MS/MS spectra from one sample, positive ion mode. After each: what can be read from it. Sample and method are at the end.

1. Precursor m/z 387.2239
ions = {70.0670: 19, 97.0288: (7, "C5H5O2+"), 112.0844: 6, 116.0692: 7, 127.0864: (9, "C6H11N2O+"), 136.0612: (100, "C4H10NO4+"), 155.0829: 30, 159.0760: (9, "C6H11N2O3+"), 177.0887: 9, 183.1509: 12, 210.0790: 7, 211.1432: (9, "C11H19N2O2+"), 215.0820: 12, 217.1171: (6, "C9H17N2O4+"), 246.1252: 8, 256.1279: (25, "C11H18N3O4+"), 274.1388: (64, "C11H20N3O5+"), 387.2216: (10, "C17H31N4O6+ precursor")}
Ion C17H31N4O6+, likely [M+H]+ of C17H30N4O6; structure open. A better scan would help confirm this. RT = 2.0 min

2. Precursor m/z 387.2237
ions = {70.0663: 53, 86.0965: (14, "C5H12N+"), 98.0626: 11, 127.0869: (42, "C6H11N2O+"), 128.1065: (19, "C7H14NO+"), 155.0837: 42, 159.0766: (23, "C6H11N2O3+"), 160.0783: 11, 173.0928: (12, "C7H13N2O3+"), 183.1502: (27, "C10H19N2O+"), 203.1035: (16, "C8H15N2O4+"), 211.1454: 16, 215.0806: 14, 217.1178: (18, "C9H17N2O4+"), 256.1292: (45, "C11H18N3O4+"), 274.1400: (100, "C11H20N3O5+"), 275.1424: 12, 387.2258: (19, "C17H31N4O6+ precursor")}
Ion C17H31N4O6+, likely [M+H]+ of C17H30N4O6; structure open. RT = 2.1 min.
Candidates for C17H30N4O6 [M+H]+, with the chance of each: CCC(C)C(N)C(=O)N1CCCC1C(=O)NC(C(=O)NCC(=O)O)C(C)O: 0.17; CCC(C)C(N)C(=O)N1CCCC1C(=O)NCC(=O)NC(C(=O)O)C(C)O (in silico): 0.05; not listed: 0.78

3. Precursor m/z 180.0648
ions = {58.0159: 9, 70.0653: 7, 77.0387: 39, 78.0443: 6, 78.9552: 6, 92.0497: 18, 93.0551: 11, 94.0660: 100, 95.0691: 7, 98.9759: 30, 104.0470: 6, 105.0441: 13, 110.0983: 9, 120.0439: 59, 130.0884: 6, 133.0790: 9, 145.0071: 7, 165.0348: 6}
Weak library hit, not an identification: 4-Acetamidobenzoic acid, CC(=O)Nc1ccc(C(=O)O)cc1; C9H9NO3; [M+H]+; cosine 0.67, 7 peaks. Tentative formulas, best first: C9H10NO3+ 0.95. Top candidate: [M+H]+ of C9H9NO3. Under C9H10NO3+: main product ions: 120.0439 C7H6NO+, 94.0660 C6H8N+, 92.0497 C6H6N+, 77.0387 C6H5+. Losses from the precursor: C2H4O2 to 120.0439, C3H2O3 to 94.0660. RT = 2.0 min

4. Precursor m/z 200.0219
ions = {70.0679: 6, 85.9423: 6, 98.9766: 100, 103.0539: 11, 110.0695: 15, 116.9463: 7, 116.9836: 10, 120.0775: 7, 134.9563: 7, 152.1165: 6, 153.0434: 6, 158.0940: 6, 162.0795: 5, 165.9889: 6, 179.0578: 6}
Likely inorganic or metal-containing ion. A better scan would help confirm this. RT = 1.8 min

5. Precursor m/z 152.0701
ions = {65.0404: 19, 92.0510: 40, 93.0335: (50, "C6H5O+ (loss of C2H5NO)"), 107.0490: (5, "C7H7O+ (loss of CH3NO)"), 109.0256: 7, 110.0599: (100, "C6H8NO+ (loss of C2H2O)"), 110.9736: 8, 111.0632: 7, 120.0461: 7, 128.0443: 6, 135.0289: 5}
Likely Acetaminophen, CC(=O)Nc1ccc(O)cc1 (C8H9NO2, [M+H]+). A better scan would help confirm this. RT = 2.0 min.
Candidates for C8H9NO2 [M+H]+, with the chance of each: Acetaminophen, CC(=O)Nc1ccc(O)cc1: 0.86; not listed: 0.14

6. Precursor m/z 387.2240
ions = {70.0661: (47, "C4H8N+"), 86.0979: 15, 98.0602: (9, "C5H8NO+"), 123.0484: 10, 127.0861: (23, "C6H11N2O+"), 136.0612: (8, "C4H10NO4+"), 155.0820: (48, "C7H11N2O2+"), 159.0776: (26, "C9H9N3+•"), 169.0957: (10, "C8H13N2O2+"), 169.1326: (8, "C9H17N2O+"), 170.0622: 9, 177.0866: (11, "C6H13N2O4+"), 183.1511: 13, 211.1447: (10, "C11H19N2O2+"), 215.0819: 9, 217.1183: (18, "C9H17N2O4+"), 256.1300: 25, 274.1393: (100, "C11H20N3O5+")}
Best ion formula, uncertain: C17H31N4O6+. RT = 2.1 min.
Candidates for C17H30N4O6 [M+H]+, with the chance of each: CCC(C)C(N)C(=O)N1CCCC1C(=O)NC(C(=O)NCC(=O)O)C(C)O: 0.13; CCC(C)C(N)C(=O)N1CCCC1C(=O)NCC(=O)NC(C(=O)O)C(C)O (in silico): 0.05; not listed: 0.82

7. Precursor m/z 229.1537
ions = {70.0669: 52, 84.0813: (8, "C5H10N+"), 86.0971: (40, "C5H12N+"), 110.0590: (5, "C6H8NO+"), 112.0489: 4, 116.0709: (100, "C5H10NO2+"), 117.0736: 5, 130.0640: (5, "C9H8N+ (loss of C2H13NO3)"), 136.9328: 6, 139.0762: (5, "C8H11O2+ (loss of C3H10N2O)"), 143.0608: 5, 158.0953: (5, "C11H12N+ (loss of H9NO3)"), 159.0937: 14, 185.1080: 8, 198.0829: 7, 205.9851: 5, 213.0623: 15, 214.0638: 5}
Ion C11H21N2O3+, likely [M+H]+ of C11H20N2O3; structure open. RT = 2.0 min.
Candidates for C11H20N2O3 [M+H]+, with the chance of each: H-Ile-Pro-OH, CCC(C)C(N)C(=O)N1CCCC1C(=O)O: 0.15; Leucylproline, CC(C)CC(N)C(=O)N1CCCC1C(=O)O: 0.05; not listed: 0.80

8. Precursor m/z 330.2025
ions = {70.0665: 34, 71.0707: 9, 86.0973: (14, "C5H12N+"), 98.0611: 13, 100.0808: 7, 130.1006: 5, 131.0651: 7, 146.9814: 6, 166.0956: 8, 183.1517: 7, 188.9862: 7, 211.1440: (5, "C11H19N2O2+"), 215.1417: 10, 217.1189: (100, "C9H17N2O4+"), 218.1208: 24, 229.1536: (11, "C11H21N2O3+"), 268.1418: 5, 272.1602: (5, "C12H22N3O4+ (loss of C3H6O)")}
Best ion formula, uncertain: C15H28N3O5+. A better scan would help confirm this. RT = 1.8 min.
Candidates for C15H27N3O5 [M+H]+, with the chance of each: Ile-Pro-Thr, CCC(C)C(N)C(=O)N1CCCC1C(=O)NC(C(=O)O)C(C)O: 0.13; not listed: 0.87

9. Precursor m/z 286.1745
ions = {70.0660: (49, "C4H8N+"), 84.0798: (10, "C5H10N+"), 86.0977: 19, 96.0861: 10, 112.0892: 8, 113.9628: 11, 127.0855: (11, "C6H11N2O+"), 132.1032: 7, 136.0628: 8, 145.0756: (10, "C9H9N2+"), 165.0558: 7, 170.0454: (8, "C7H8NO4+"), 173.0916: (100, "C7H13N2O3+"), 198.0925: 7, 215.0826: 7, 216.1204: 7, 225.0568: 8, 286.1706: 9}
Ion C13H24N3O4+, likely [M+H]+ of C13H23N3O4; structure open. RT = 1.9 min.
Candidates for C13H23N3O4 [M+H]+, with the chance of each: Leu-Pro-Gly, CC(C)CC(N)C(=O)N1CCCC1C(=O)NCC(=O)O: 0.22; Ile-Pro-Gly, CCC(C)C(N)C(=O)N1CCCC1C(=O)NCC(=O)O: 0.17; Ile-Gly-Pro, CCC(C)C(N)C(=O)NCC(=O)N1CCCC1C(=O)O: 0.05; not listed: 0.56

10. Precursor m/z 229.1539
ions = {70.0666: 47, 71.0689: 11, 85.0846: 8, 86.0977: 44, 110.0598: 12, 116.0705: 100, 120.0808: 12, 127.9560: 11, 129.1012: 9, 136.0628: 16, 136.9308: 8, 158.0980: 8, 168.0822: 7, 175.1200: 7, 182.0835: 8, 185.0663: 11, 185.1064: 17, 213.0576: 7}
Tentatively H-Ile-Pro-OH, CCC(C)C(N)C(=O)N1CCCC1C(=O)O or a related isomer (C11H20N2O3, [M+H]+). RT = 2.0 min

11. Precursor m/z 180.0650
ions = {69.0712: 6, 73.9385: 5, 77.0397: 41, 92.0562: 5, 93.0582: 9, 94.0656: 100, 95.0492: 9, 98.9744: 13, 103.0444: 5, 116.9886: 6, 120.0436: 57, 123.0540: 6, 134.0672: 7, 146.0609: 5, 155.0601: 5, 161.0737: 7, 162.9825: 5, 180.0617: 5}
Losses from the precursor: C2H4O2 to 120.0436, C3H2O3 to 94.0656. Fragments with one fitting formula: 94.0656 C6H8N+. RT = 2.1 min

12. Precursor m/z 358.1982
ions = {70.0662: (25, "C4H8N+"), 84.0467: 9, 86.0971: (22, "C5H12N+"), 98.0620: 17, 102.0566: 9, 130.0514: (13, "C8H6N2+•"), 147.0754: (20, "C5H11N2O3+"), 148.0604: (8, "C5H10NO4+"), 148.0790: 9, 169.0945: 15, 181.0975: (17, "C9H13N2O2+"), 183.1473: (14, "C10H19N2O+"), 210.0801: 8, 211.1456: 12, 227.1004: (12, "C10H15N2O4+"), 235.1212: 8, 244.1312: (35, "C15H18NO2+"), 245.1136: (100, "C10H17N2O5+")}
Best ion formula, uncertain: C16H28N3O6+. A better scan would help confirm this. RT = 1.8 min.
Candidates for C16H27N3O6 [M+H]+, with the chance of each: Ile-Pro-Glu, CCC(C)C(N)C(=O)N1CCCC1C(=O)NC(CCC(=O)O)C(=O)O: 0.11; Leu-Pro-Glu, CC(C)CC(N)C(=O)N1CCCC1C(=O)NC(CCC(=O)O)C(=O)O: 0.06; Ile-Glu-Pro, CCC(C)C(N)C(=O)NC(CCC(=O)O)C(=O)N1CCCC1C(=O)O: 0.03; not listed: 0.80

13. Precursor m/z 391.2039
ions = {70.0656: (38, "C4H8N+"), 116.0706: (42, "C5H10NO2+"), 120.0808: (37, "C8H10N+"), 128.1069: (100, "C7H14NO+"), 136.0614: 78, 147.0769: (25, "C5H11N2O3+"), 154.0878: 19, 187.1075: (32, "C8H15N2O3+"), 203.1005: 15, 209.0904: (17, "C10H13N2O3+"), 230.1395: (61, "C11H20NO4+"), 233.0691: 18, 244.1298: 29, 245.1127: (67, "C10H17N2O5+"), 271.1662: (28, "C13H23N2O4+"), 307.1633: (32, "C16H23N2O4+ (loss of CH8O4)"), 327.1784: 48, 355.1877: (27, "C17H27N2O6+ (loss of 2 H2O)")}
Ion C17H31N2O8+, likely [M+H]+ of C17H30N2O8; structure open. A better scan would help confirm this. RT = 2.0 min

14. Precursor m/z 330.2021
ions = {70.0670: 32, 86.0617: 6, 86.0973: (14, "C5H12N+"), 127.0867: (7, "C6H11N2O+"), 136.0613: (24, "C4H10NO4+"), 137.0486: 6, 137.0634: 7, 144.0787: 13, 175.1199: 7, 183.0411: 7, 183.1504: 16, 193.0727: 6, 199.1081: (7, "C9H15N2O3+"), 211.1454: 15, 215.0804: 25, 217.1169: (100, "C9H17N2O4+"), 218.1218: 11, 312.1800: 7}
Best ion formula, uncertain: C15H28N3O5+. RT = 1.7 min.
Candidates for C15H27N3O5 [M+H]+, with the chance of each: Ile-Pro-Thr, CCC(C)C(N)C(=O)N1CCCC1C(=O)NC(C(=O)O)C(C)O: 0.22; Leu-Pro-Thr, CC(C)CC(N)C(=O)N1CCCC1C(=O)NC(C(=O)O)C(C)O: 0.10; CCC(C)C(N)C(=O)N1CCCC1C(=O)NC(CCO)C(=O)O (in silico): 0.04; not listed: 0.64

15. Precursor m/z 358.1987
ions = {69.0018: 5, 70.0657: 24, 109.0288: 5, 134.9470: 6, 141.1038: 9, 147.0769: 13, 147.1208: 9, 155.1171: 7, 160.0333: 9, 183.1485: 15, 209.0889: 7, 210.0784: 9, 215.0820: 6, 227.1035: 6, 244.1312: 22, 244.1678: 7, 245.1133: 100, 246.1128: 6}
Best ion formula, uncertain: C21H28NO4+. Some main peaks are unassigned, so the spectrum may be mixed. RT = 1.8 min

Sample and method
Species: Pseudomonas aeruginosa
Mass spectrometer: impact
Study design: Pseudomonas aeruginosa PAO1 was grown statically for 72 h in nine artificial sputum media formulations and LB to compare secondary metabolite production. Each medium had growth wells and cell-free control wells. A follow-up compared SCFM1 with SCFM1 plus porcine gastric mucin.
Sample metadata: medium: SCFM3 artificial sputum medium; strain: PAO1; setting: static 24-well plate, 37 C; porcine gastric mucin % w/v: 0.5; time: 72 h
Study: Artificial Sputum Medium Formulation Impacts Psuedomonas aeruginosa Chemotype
Tags: artificial sputum medium, ASM, Biofilm
